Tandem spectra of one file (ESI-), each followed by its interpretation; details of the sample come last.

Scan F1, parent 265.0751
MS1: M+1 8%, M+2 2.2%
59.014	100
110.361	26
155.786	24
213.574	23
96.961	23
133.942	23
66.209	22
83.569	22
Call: Best ion formula, uncertain: C10H17O6S-. Some main peaks are unassigned, so the spectrum may be mixed. RT 846 s. Energy setting: 77.

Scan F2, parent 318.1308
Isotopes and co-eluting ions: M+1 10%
189.089	100	C7H13N2O4-
128.036	65	C5H6NO3-
128.072	26	C6H10NO2-
61.139	21
170.607	20
52.858	20
161.390	20
73.736	19
82.219	19
57.826	18
Call: Composition C12H20N3O7-; not identified further. Class: Carboxylic acids and derivatives. RT 842 s. Energy setting: 77.

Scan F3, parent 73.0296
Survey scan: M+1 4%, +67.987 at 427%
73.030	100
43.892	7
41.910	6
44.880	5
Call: Composition C3H5O2-; not identified further. This scan alone may not settle the call. RT 844 s. Energy setting: 77.

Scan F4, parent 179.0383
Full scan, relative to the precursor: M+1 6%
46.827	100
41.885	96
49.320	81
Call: Best ion formula, uncertain: C6H11O4S-. This scan alone may not settle the call. Some main peaks are unassigned, so the spectrum may be mixed. RT 842 s. Energy setting: 77.

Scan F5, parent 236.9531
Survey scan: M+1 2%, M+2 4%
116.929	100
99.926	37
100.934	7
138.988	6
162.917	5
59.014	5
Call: Likely inorganic or metal-containing ion. This scan alone may not settle the call. RT 843 s. Energy setting: 77.

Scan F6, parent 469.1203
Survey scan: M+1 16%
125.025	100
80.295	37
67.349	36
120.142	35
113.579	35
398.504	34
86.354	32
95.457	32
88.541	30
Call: Best ion formula, uncertain: C17H25O15-. This scan alone may not settle the call. Some main peaks are unassigned, so the spectrum may be mixed. RT 843 s. Energy setting: 77.

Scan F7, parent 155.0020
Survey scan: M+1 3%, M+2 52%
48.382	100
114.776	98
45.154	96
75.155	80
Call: Best ion formula, uncertain: C3H7O5S-. This scan alone may not settle the call. RT 843 s. Energy setting: 77.

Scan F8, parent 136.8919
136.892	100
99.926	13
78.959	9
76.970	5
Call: Likely inorganic or metal-containing ion. The spectrum may be mixed. RT 845 s. Energy setting: 77.

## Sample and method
Mass spectrometer: Thermo Orbitrap Exploris 240
Run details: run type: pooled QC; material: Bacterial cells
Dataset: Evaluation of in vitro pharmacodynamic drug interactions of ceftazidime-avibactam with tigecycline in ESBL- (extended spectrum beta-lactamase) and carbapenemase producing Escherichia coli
